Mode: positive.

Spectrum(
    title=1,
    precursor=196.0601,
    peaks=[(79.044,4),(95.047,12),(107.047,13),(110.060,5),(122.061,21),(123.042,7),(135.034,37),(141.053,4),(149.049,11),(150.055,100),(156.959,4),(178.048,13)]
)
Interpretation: Tentative composition C9H10NO4+. This spectrum alone may not be enough to confirm it. (p = 0.81). It comes off at 204 s.
Annotated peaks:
  110.060: C6H8NO+ (C3H2O3 lost)
  122.061: C7H8NO+ (C2H2O3 lost)
  150.055: C8H8NO2+ (CH2O2 lost)
Structure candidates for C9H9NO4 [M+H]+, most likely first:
  21% 2-Hydroxy-7-methoxy-2H-1,4-benzoxazin-3(4H)-one, COc1ccc2c(c1)OC(O)C(=O)N2
  79% something else

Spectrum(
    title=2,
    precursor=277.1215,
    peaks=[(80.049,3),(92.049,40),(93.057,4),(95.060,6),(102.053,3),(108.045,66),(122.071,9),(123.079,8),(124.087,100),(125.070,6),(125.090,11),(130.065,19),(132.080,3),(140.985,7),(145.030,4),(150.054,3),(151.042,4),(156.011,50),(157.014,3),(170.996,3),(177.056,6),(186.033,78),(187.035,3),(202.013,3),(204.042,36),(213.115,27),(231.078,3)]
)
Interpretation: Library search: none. Formula: undetermined. Fragments with one fitting formula: 130.065 C9H8N+, 124.087 C6H10N3+, 122.071 C6H8N3+, 95.060 C5H7N2+, 92.049 C6H6N+. It comes off at 205 s.

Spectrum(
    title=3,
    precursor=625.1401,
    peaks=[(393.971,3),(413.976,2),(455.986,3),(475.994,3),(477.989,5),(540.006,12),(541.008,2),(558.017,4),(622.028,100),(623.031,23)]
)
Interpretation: Tentative composition C27H29O17+. A better scan would help confirm this. Much of the strong signal is not assigned to this ion. It comes off at 225 s.

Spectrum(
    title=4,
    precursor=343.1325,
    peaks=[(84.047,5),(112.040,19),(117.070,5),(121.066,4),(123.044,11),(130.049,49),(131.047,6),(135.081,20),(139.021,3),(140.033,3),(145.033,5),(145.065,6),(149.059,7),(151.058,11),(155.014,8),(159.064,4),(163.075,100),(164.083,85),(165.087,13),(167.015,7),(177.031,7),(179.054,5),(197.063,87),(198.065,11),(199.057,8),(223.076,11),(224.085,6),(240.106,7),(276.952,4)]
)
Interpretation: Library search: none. Formula: undetermined. Fragments with one fitting formula: 145.065 C10H9O+, 135.081 C9H11O+, 123.044 C7H7O2+, 112.040 C5H6NO2+. It comes off at 240 s.

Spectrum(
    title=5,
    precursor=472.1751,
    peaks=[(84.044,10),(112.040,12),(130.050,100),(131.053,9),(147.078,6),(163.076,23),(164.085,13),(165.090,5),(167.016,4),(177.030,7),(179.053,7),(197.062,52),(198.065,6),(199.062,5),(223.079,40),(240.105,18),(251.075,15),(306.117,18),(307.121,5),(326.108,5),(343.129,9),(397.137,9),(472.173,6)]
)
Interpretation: [M+H]+ of C20H29N3O8S; a weak lead is CC(C)(C)c1cc(O)c(SCC(NC(=O)CCC(N)C(=O)O)C(=O)NCC(=O)O)cc1O or something close to it. (p = 0.51). It comes off at 255 s.
Annotated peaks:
  84.044: C4H6NO+
  112.040: C5H6NO2+
  130.050: C5H8NO3+
  163.076: C10H11O2+
  164.085: C5H14N3OS+
  167.016: C8H7O2S+
  177.030: C8H5N2O3+
  179.053: C10H11OS+
  197.062: C8H11N3OS+•
  223.079: C12H15O2S+
  240.105: C12H18NO2S+
  251.075: C13H15O3S+
  343.129: C18H19N2O5+ (C2H11NO3S lost)
  472.173: C20H30N3O8S+ (precursor)
Structure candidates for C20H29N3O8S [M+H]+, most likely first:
  12% CC(C)(C)c1cc(O)c(SCC(NC(=O)CCC(N)C(=O)O)C(=O)NCC(=O)O)cc1O
  88% something else

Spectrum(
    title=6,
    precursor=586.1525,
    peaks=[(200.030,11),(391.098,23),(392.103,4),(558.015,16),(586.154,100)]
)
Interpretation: Ion formula C26H29NNaO13+; adduct and structure open. This ion alone may not settle the call. It comes off at 278 s.

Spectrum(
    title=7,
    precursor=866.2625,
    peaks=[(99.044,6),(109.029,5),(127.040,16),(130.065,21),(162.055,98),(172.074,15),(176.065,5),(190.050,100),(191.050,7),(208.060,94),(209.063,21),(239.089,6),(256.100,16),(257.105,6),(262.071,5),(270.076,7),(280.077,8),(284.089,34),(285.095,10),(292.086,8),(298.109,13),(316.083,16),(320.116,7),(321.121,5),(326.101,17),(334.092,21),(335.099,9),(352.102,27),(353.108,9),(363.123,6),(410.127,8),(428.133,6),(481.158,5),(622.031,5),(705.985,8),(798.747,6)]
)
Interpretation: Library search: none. Formula: undetermined. Fragments with one fitting formula: 130.065 C9H8N+, 99.044 C5H7O2+. It comes off at 294 s.

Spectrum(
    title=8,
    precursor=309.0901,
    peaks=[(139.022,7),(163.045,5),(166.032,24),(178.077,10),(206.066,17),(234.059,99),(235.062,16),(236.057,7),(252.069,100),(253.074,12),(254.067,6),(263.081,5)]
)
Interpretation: Likely formula C14H16N2O4S ([M+H]+, ion C14H17N2O4S+). (p = 0.71). It comes off at 328 s.
Annotated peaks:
  139.022: C7H7OS+ (C7H10N2O3 lost)
  166.032: C8H8NOS+ (C6H9NO3 lost)
  234.059: C12H12NO2S+ (C2H5NO2 lost)
  252.069: C12H14NO3S+ (C2H3NO lost)
Structure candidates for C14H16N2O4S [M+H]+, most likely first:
  39% CN(C)c1cccc2c(S(=O)(=O)NCC(=O)O)cccc12
  61% something else

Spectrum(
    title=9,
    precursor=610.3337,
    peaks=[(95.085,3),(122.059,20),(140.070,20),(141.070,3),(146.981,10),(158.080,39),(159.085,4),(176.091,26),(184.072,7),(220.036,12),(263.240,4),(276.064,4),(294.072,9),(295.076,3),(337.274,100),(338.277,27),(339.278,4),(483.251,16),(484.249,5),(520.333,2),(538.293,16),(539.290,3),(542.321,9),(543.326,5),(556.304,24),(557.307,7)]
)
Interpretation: Tentative composition C28H53NO11P+. (p = 0.66). It comes off at 406 s.
Annotated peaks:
  140.070: C7H10NO2+
  158.080: C7H12NO3+
  176.091: C7H14NO4+
  220.036: C7H11NO5P+
  276.064: C10H15NO6P+
  337.274: C21H37O3+
  483.251: C25H40O7P+ (C3H13NO4 lost)
  538.293: C28H45NO7P+ (H8O4 lost)
  556.304: C28H47NO8P+ (3 H2O lost)

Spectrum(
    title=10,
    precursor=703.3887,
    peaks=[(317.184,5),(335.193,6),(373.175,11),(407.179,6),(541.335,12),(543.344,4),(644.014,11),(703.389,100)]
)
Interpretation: Tentative composition C34H56N4NaO10+. (p = 0.50). It comes off at 429 s.
Annotated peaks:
  317.184: C16H26N2NaO3+
  543.344: C31H47N2O6+ (C3H9N2NaO4 lost)
  703.389: C34H56N4NaO10+ (precursor)

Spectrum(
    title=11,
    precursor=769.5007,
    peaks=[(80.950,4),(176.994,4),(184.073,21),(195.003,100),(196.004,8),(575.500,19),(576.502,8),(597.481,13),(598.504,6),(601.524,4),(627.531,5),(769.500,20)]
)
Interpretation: Tentative composition C40H75NaO10P+. It comes off at 446 s.
Annotated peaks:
  184.073: C9H12O4+•
  195.003: C3H9NaO6P+
  575.500: C35H68NaO4+ (C5H7O6P lost)
  627.531: C39H72NaO4+ (CH3O6P lost)
  769.500: C40H75NaO10P+ (precursor)

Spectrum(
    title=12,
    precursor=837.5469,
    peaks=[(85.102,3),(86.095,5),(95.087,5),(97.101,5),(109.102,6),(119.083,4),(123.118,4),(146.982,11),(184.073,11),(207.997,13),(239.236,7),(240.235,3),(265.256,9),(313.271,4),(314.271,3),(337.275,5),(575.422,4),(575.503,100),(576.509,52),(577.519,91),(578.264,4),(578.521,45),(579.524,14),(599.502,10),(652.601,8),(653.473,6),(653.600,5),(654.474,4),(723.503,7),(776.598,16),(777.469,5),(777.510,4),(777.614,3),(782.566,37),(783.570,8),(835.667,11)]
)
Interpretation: Tentative composition C43H82O13P+. (p = 0.54). It comes off at 526 s.
Annotated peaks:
  95.087: C7H11+
  97.101: C7H13+
  109.102: C8H13+
  123.118: C9H15+
  184.073: C9H12O4+•
  337.275: C21H37O3+
  575.503: C37H67O4+
  577.519: C37H69O4+
  723.503: C41H71O10+ (C2H11O3P lost)

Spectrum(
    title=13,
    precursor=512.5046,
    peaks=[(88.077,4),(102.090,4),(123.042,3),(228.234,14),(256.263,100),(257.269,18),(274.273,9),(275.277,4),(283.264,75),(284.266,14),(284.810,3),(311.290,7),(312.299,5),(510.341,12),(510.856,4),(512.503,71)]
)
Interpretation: Ion formula C32H66NO3+; adduct and structure open. A better scan would help confirm this. (p = 0.94). It comes off at 580 s.
Annotated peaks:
  256.263: C16H34NO+
  283.264: C18H35O2+
  512.503: C32H66NO3+ (precursor)

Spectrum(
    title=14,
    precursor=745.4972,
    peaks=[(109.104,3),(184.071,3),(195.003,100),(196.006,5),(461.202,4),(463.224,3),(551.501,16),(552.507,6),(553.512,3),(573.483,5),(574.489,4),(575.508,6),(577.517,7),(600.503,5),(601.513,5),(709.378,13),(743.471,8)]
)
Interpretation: Likely formula C38H75O10P ([M+Na]+, ion C38H75NaO10P+). (p = 0.88). It comes off at 785 s.
Annotated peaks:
  195.003: C3H9NaO6P+
  551.501: C33H68NaO4+ (C5H7O6P lost)
  577.517: C35H70NaO4+ (C3H5O6P lost)

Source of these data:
Source given for the study: food metagenome
Acquired on: maXis
Sample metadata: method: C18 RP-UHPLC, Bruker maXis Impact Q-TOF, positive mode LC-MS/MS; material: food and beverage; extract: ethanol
Study: Global Foodomics dataset 3500
Repository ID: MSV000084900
